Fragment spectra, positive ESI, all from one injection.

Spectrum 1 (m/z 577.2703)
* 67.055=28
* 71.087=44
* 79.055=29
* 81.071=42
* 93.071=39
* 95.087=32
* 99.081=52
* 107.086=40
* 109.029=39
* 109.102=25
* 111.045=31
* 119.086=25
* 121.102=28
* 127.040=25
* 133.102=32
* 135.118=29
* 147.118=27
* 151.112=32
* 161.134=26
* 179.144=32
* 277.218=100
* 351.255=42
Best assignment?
Fragments with one fitting formula: 161.134 C12H17+, 147.118 C11H15+, 135.118 C10H15+, 127.040 C6H7O3+, 119.086 C9H11+, 111.045 C6H7O2+, 109.102 C8H13+, 109.029 C6H5O2+, 107.086 C8H11+, 99.081 C6H11O+, 95.087 C7H11+, 93.071 C7H9+, 81.071 C6H9+, 79.055 C6H7+, 71.087 C5H11+. Observed at 8.7 min.

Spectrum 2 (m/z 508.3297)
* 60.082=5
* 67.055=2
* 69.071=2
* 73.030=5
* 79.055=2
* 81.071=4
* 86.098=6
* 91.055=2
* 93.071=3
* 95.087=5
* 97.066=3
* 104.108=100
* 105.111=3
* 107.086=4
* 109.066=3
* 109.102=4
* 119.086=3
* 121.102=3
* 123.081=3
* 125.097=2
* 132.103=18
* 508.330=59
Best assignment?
[M+H]+ of C28H45NO7; a weak lead is CCC=CCC=CCC=CCC=CCC=CCC(=O)OCC(O)COC(OCC[N+](C)(C)C)C(=O)[O-] or something close to it. (p = 0.52). Observed at 8.8 min.
Ranked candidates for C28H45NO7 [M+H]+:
  CCC=CCC=CCC=CCC=CCC=CCC(=O)OCC(O)COC(OCC[N+](C)(C)C)C(=O)[O-]: 38%
  not listed: 62%
Peaks:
  508.330: C28H46NO7+ (precursor)
  132.103: C6H14NO2+
  109.102: C8H13+
  104.108: C5H14NO+
  95.087: C7H11+
  86.098: C5H12N+
  81.071: C6H9+
  73.030: C3H5O2+
  60.082: C3H10N+

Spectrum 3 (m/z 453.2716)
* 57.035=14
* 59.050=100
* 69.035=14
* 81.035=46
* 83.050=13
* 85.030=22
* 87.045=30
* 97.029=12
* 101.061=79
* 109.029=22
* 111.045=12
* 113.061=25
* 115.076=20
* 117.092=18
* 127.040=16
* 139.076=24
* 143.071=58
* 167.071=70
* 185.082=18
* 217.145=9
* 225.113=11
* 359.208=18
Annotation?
C21H41O10+; most likely C21H40O10 as [M+H]+. No structure assigned. (p = 0.77). Observed at 8.7 min.
Peaks:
  359.208: C18H31O7+
  225.113: C12H17O4+
  217.145: C11H21O4+
  185.082: C9H13O4+
  167.071: C9H11O3+
  143.071: C7H11O3+
  139.076: C8H11O2+
  127.040: C6H7O3+
  117.092: C6H13O2+
  115.076: C6H11O2+
  113.061: C6H9O2+
  111.045: C6H7O2+
  109.029: C6H5O2+
  101.061: C5H9O2+
  97.029: C5H5O2+
  87.045: C4H7O2+
  85.030: C4H5O2+
  83.050: C5H7O+
  81.035: C5H5O+
  69.035: C4H5O+
  59.050: C3H7O+
  57.035: C3H5O+

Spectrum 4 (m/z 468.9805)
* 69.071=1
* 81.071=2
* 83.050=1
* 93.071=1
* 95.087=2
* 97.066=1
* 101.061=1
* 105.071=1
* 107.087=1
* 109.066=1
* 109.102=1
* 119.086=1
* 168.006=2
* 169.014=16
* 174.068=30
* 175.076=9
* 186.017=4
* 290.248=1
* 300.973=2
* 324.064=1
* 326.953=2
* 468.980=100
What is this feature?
Fragments with one fitting formula: 95.087 C7H11+, 81.071 C6H9+. Observed at 8.4 min.

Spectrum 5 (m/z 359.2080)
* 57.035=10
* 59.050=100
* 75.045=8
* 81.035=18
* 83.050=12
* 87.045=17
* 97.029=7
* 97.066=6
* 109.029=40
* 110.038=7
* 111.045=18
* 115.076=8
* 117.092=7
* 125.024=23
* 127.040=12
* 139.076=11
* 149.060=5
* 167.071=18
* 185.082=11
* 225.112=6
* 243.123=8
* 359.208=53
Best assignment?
C18H31O7+; most likely C18H30O7 as [M+H]+. No structure assigned. (p = 0.80). Observed at 8.6 min.
Peaks:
  359.208: C18H31O7+ (precursor)
  243.123: C12H19O5+
  225.112: C12H17O4+
  185.082: C9H13O4+
  167.071: C9H11O3+
  149.060: C9H9O2+
  139.076: C8H11O2+
  127.040: C6H7O3+
  125.024: C6H5O3+
  117.092: C6H13O2+
  115.076: C6H11O2+
  111.045: C6H7O2+
  109.029: C6H5O2+
  97.066: C6H9O+
  97.029: C5H5O2+
  87.045: C4H7O2+
  83.050: C5H7O+
  81.035: C5H5O+
  75.045: C3H7O2+
  59.050: C3H7O+
  57.035: C3H5O+

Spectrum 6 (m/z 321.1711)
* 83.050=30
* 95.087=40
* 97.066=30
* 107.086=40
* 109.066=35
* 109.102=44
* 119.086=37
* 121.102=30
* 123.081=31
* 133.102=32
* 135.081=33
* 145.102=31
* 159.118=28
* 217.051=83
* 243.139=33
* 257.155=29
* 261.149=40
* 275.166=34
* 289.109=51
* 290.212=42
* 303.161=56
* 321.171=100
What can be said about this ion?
C18H25O5+; most likely C18H24O5 as [M+H]+. No structure assigned. (p = 0.81). Observed at 8.5 min.
Peaks:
  321.171: C18H25O5+ (precursor)
  303.161: C18H23O4+
  275.166: C17H23O3+
  261.149: C16H21O3+
  257.155: C17H21O2+
  243.139: C16H19O2+
  159.118: C12H15+
  145.102: C11H13+
  119.086: C9H11+
  109.102: C8H13+
  109.066: C7H9O+
  107.086: C8H11+
  97.066: C6H9O+
  95.087: C7H11+
  83.050: C5H7O+

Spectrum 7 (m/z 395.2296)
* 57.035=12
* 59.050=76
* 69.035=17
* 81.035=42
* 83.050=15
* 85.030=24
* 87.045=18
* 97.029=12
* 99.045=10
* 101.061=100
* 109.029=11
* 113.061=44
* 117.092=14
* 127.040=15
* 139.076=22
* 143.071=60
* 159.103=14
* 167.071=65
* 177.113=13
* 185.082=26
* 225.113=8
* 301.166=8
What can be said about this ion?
Best ion formula, uncertain: C18H35O9+. (p = 0.59). Observed at 8.7 min.
Peaks:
  301.166: C15H25O6+
  185.082: C9H13O4+
  177.113: C8H17O4+
  167.071: C9H11O3+
  159.103: C8H15O3+
  143.071: C7H11O3+
  139.076: C8H11O2+
  127.040: C6H7O3+
  117.092: C6H13O2+
  113.061: C6H9O2+
  109.029: C6H5O2+
  101.061: C5H9O2+
  99.045: C5H7O2+
  97.029: C5H5O2+
  87.045: C4H7O2+
  85.030: C4H5O2+
  83.050: C5H7O+
  81.035: C5H5O+
  69.035: C4H5O+
  59.050: C3H7O+
  57.035: C3H5O+

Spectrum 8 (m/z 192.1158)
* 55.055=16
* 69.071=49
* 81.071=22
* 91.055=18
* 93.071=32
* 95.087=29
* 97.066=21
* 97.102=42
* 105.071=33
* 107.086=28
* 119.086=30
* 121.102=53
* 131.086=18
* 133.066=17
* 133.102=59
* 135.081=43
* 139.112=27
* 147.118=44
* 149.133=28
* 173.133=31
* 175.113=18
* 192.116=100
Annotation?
Fragments with one fitting formula: 147.118 C11H15+, 131.086 C10H11+, 119.086 C9H11+, 107.086 C8H11+, 105.071 C8H9+, 97.102 C7H13+, 97.066 C6H9O+, 95.087 C7H11+, 93.071 C7H9+, 91.055 C7H7+, 81.071 C6H9+, 69.071 C5H9+. Observed at 8.3 min.

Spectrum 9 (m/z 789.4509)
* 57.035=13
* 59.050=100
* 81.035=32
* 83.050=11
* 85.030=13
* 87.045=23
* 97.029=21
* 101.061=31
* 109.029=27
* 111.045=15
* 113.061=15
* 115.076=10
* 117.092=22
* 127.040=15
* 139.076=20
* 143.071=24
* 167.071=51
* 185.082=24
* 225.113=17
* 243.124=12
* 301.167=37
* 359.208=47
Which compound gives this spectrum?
Fragments with one fitting formula: 143.071 C7H11O3+, 127.040 C6H7O3+, 117.092 C6H13O2+, 115.076 C6H11O2+, 113.061 C6H9O2+, 111.045 C6H7O2+, 109.029 C6H5O2+, 101.061 C5H9O2+, 97.029 C5H5O2+, 87.045 C4H7O2+, 85.030 C4H5O2+, 83.050 C5H7O+, 81.035 C5H5O+. Observed at 8.7 min.

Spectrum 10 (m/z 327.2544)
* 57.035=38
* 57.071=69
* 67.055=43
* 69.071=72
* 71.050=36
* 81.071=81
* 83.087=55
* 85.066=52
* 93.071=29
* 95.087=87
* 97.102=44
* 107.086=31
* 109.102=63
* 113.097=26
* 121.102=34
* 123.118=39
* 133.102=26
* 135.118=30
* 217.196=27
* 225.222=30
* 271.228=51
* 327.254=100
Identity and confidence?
A weak lead: MG 16:1;O, C19H36O5, [M+H-H2O]+. (p = 0.53). Observed at 8.5 min.
Peaks:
  327.254: C19H35O4+ (precursor)
  271.228: C16H31O3+
  225.222: C15H29O+
  217.196: C16H25+
  135.118: C10H15+
  123.118: C9H15+
  113.097: C7H13O+
  109.102: C8H13+
  107.086: C8H11+
  97.102: C7H13+
  95.087: C7H11+
  93.071: C7H9+
  85.066: C5H9O+
  83.087: C6H11+
  81.071: C6H9+
  71.050: C4H7O+
  69.071: C5H9+
  67.055: C5H7+
  57.071: C4H9+
  57.035: C3H5O+

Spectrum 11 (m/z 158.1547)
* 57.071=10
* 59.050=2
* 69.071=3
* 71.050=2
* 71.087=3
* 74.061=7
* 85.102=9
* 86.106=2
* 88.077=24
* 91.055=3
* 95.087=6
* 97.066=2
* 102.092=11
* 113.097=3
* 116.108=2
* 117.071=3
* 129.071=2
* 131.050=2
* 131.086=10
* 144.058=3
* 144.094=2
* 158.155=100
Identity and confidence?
C9H20NO+; most likely C9H19NO as [M+H]+. No structure assigned. (p = 0.81). Observed at 8.6 min.
Ranked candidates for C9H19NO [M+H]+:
  Nonanamide, CCCCCCCCC(N)=O: 37%
  6-methyloctanamide, CCC(C)CCCCC(N)=O: 7%
  5,6-dimethylheptanamide, CC(C)C(C)CCCC(N)=O: 4%
  not listed: 52%
Peaks:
  158.155: C9H20NO+ (precursor)
  116.108: C6H14NO+
  113.097: C7H13O+
  102.092: C5H12NO+
  95.087: C7H11+
  88.077: C4H10NO+
  85.102: C6H13+
  74.061: C3H8NO+
  71.087: C5H11+
  71.050: C4H7O+
  69.071: C5H9+
  59.050: C3H7O+
  57.071: C4H9+

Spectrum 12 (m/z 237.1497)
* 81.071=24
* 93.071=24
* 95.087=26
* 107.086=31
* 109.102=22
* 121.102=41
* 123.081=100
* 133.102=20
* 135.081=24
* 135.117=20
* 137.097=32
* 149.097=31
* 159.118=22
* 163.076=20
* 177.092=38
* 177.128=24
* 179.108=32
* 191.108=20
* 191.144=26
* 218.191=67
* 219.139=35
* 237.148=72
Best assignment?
Neutral losses: H2O to 219.139, CH2O2 to 191.144, C2H6O to 191.108, C2H4O2 to 177.128. Fragments with one fitting formula: 159.118 C12H15+, 149.097 C10H13O+, 137.097 C9H13O+, 135.117 C10H15+, 109.102 C8H13+, 107.086 C8H11+, 95.087 C7H11+, 93.071 C7H9+, 81.071 C6H9+. Observed at 8.7 min.

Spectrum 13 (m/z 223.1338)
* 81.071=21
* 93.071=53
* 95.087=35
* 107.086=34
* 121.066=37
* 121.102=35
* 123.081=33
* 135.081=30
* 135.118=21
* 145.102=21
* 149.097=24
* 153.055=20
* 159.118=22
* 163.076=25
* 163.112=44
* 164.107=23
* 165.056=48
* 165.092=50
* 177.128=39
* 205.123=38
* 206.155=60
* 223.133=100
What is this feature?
Neutral losses: H2O to 205.123, CH2O2 to 177.128, C2H4O2 to 163.112, CH2O2 + H2O to 159.118. Fragments with one fitting formula: 159.118 C12H15+, 145.102 C11H13+, 135.118 C10H15+, 121.066 C8H9O+, 107.086 C8H11+, 95.087 C7H11+, 93.071 C7H9+, 81.071 C6H9+. Observed at 8.6 min.

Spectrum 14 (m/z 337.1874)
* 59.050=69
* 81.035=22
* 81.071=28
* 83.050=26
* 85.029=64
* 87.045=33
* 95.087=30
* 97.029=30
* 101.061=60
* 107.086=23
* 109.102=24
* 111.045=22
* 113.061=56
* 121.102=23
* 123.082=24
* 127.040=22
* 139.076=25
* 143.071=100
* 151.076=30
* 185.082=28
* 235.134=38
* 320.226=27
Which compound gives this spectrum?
C15H29O8+; most likely C15H28O8 as [M+H]+. No structure assigned. (p = 0.86). Observed at 8.6 min.
Peaks:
  235.134: C14H19O3+
  185.082: C9H13O4+
  151.076: C9H11O2+
  143.071: C7H11O3+
  139.076: C8H11O2+
  127.040: C6H7O3+
  113.061: C6H9O2+
  111.045: C6H7O2+
  109.102: C8H13+
  107.086: C8H11+
  101.061: C5H9O2+
  97.029: C5H5O2+
  95.087: C7H11+
  87.045: C4H7O2+
  85.029: C4H5O2+
  83.050: C5H7O+
  81.071: C6H9+
  81.035: C5H5O+
  59.050: C3H7O+

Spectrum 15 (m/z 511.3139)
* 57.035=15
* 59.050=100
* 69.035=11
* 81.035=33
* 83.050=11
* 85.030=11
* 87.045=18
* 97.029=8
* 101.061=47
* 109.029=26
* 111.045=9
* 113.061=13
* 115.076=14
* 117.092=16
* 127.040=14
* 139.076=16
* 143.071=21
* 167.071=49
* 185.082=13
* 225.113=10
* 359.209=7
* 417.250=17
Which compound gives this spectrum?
Best ion formula, uncertain: C24H47O11+. (p = 0.58). Observed at 8.7 min.
Peaks:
  417.250: C21H37O8+
  225.113: C12H17O4+
  185.082: C9H13O4+
  167.071: C9H11O3+
  143.071: C7H11O3+
  139.076: C8H11O2+
  127.040: C6H7O3+
  117.092: C6H13O2+
  115.076: C6H11O2+
  113.061: C6H9O2+
  111.045: C6H7O2+
  109.029: C6H5O2+
  101.061: C5H9O2+
  97.029: C5H5O2+
  87.045: C4H7O2+
  85.030: C4H5O2+
  83.050: C5H7O+
  81.035: C5H5O+
  69.035: C4H5O+
  59.050: C3H7O+
  57.035: C3H5O+

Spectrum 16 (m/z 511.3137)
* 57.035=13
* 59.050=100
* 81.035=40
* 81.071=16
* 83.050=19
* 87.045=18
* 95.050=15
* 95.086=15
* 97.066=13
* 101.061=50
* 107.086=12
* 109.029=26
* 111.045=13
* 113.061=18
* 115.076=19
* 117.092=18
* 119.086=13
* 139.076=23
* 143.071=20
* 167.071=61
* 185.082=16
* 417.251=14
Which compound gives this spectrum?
Best ion formula, uncertain: C24H47O11+. (p = 0.58). Observed at 8.3 min.
Peaks:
  417.251: C21H37O8+
  185.082: C9H13O4+
  167.071: C9H11O3+
  143.071: C7H11O3+
  139.076: C8H11O2+
  119.086: C9H11+
  117.092: C6H13O2+
  115.076: C6H11O2+
  113.061: C6H9O2+
  111.045: C6H7O2+
  109.029: C6H5O2+
  107.086: C8H11+
  101.061: C5H9O2+
  97.066: C6H9O+
  95.086: C7H11+
  95.050: C6H7O+
  87.045: C4H7O2+
  83.050: C5H7O+
  81.071: C6H9+
  81.035: C5H5O+
  59.050: C3H7O+
  57.035: C3H5O+

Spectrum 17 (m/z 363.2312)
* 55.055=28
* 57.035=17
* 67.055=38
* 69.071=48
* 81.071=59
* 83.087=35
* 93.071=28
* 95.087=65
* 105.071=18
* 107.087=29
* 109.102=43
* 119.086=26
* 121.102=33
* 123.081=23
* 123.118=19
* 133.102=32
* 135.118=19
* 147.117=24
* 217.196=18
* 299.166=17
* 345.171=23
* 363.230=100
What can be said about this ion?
Candidate ion formulas, none certain: C18H36O5P+ 0.52. If right, neutral C18H35O5P, [M+H]+. If C18H36O5P+: peaks explained: 217.196 C16H25+, 147.117 C11H15+, 135.118 C10H15+, 123.118 C9H15+, 119.086 C9H11+, 109.102 C8H13+, 107.087 C8H11+, 105.071 C8H9+, 95.087 C7H11+, 93.071 C7H9+, 83.087 C6H11+, 81.071 C6H9+, 69.071 C5H9+, 67.055 C5H7+, 57.035 C3H5O+, 55.055 C4H7+. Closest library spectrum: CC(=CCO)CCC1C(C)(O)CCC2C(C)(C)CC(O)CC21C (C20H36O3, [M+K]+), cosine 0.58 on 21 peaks; too weak to name it. Observed at 8.6 min.

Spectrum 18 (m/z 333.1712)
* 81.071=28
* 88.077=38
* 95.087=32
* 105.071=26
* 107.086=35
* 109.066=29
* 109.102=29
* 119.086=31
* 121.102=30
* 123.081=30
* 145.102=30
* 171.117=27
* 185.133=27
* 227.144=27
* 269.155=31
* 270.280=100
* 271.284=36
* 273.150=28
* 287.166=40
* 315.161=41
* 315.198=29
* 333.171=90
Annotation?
Neutral losses: H2O to 315.161, CH2O2 to 287.166, C2H4O2 to 273.150, CH2O2 + H2O to 269.155. Fragments with one fitting formula: 171.117 C13H15+, 145.102 C11H13+, 119.086 C9H11+, 109.102 C8H13+, 109.066 C7H9O+, 107.086 C8H11+, 105.071 C8H9+, 95.087 C7H11+, 88.077 C4H10NO+, 81.071 C6H9+. Observed at 8.7 min.

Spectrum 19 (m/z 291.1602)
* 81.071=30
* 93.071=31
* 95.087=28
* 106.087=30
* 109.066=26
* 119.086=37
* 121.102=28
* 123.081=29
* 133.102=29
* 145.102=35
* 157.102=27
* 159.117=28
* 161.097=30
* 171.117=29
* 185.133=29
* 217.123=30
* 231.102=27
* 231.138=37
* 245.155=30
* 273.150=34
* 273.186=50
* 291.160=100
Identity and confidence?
Composition C17H23O4+; not identified further. (p = 0.98). Observed at 8.4 min.
Peaks:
  291.160: C17H23O4+ (precursor)
  273.150: C17H21O3+
  245.155: C16H21O2+
  231.138: C15H19O2+
  217.123: C14H17O2+
  185.133: C14H17+
  171.117: C13H15+
  161.097: C11H13O+
  159.117: C12H15+
  157.102: C12H13+
  145.102: C11H13+
  119.086: C9H11+
  109.066: C7H9O+
  95.087: C7H11+
  93.071: C7H9+
  81.071: C6H9+

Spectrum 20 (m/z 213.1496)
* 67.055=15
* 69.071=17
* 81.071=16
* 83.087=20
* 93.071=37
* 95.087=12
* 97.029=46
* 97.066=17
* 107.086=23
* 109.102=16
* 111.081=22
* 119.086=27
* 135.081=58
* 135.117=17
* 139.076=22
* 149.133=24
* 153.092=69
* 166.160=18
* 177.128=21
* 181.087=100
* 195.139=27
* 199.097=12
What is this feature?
C12H21O3+; most likely C12H20O3 as [M+H]+. No structure assigned. (p = 0.89). Observed at 8.8 min.
Peaks:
  195.139: C12H19O2+
  177.128: C12H17O+
  153.092: C9H13O2+
  149.133: C11H17+
  139.076: C8H11O2+
  135.117: C10H15+
  119.086: C9H11+
  111.081: C7H11O+
  109.102: C8H13+
  107.086: C8H11+
  97.066: C6H9O+
  97.029: C5H5O2+
  95.087: C7H11+
  93.071: C7H9+
  83.087: C6H11+
  81.071: C6H9+
  69.071: C5H9+
  67.055: C5H7+

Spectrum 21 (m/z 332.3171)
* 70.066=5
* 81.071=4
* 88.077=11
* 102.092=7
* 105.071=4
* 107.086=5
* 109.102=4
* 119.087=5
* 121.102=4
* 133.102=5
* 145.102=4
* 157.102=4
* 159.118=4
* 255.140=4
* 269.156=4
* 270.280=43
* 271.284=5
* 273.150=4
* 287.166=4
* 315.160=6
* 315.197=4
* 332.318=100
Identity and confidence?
Best ion formula, uncertain: C19H42NO3+. (p = 0.81). Observed at 8.7 min.
Peaks:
  332.318: C19H42NO3+ (precursor)
  270.280: C17H36NO+
  119.087: C9H11+
  109.102: C8H13+
  107.086: C8H11+
  105.071: C8H9+
  102.092: C5H12NO+
  88.077: C4H10NO+
  81.071: C6H9+
  70.066: C4H8N+

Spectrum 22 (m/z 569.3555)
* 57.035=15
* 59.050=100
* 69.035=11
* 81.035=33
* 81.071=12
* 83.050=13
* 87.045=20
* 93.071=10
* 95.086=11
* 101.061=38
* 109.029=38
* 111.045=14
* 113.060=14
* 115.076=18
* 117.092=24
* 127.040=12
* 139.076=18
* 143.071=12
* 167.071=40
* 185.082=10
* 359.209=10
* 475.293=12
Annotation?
C27H53O12+; most likely C27H52O12 as [M+H]+. No structure assigned. (p = 0.72). Observed at 8.6 min.
Peaks:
  475.293: C24H43O9+
  185.082: C9H13O4+
  167.071: C9H11O3+
  143.071: C7H11O3+
  139.076: C8H11O2+
  127.040: C6H7O3+
  117.092: C6H13O2+
  115.076: C6H11O2+
  113.060: C6H9O2+
  111.045: C6H7O2+
  109.029: C6H5O2+
  101.061: C5H9O2+
  95.086: C7H11+
  93.071: C7H9+
  87.045: C4H7O2+
  83.050: C5H7O+
  81.071: C6H9+
  81.035: C5H5O+
  69.035: C4H5O+
  59.050: C3H7O+
  57.035: C3H5O+

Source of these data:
Source given for the study: environmental samples
Material: algae extract 45% in marine DOM
Method: laboratory 12
Extract: PPL solid-phase extraction
Data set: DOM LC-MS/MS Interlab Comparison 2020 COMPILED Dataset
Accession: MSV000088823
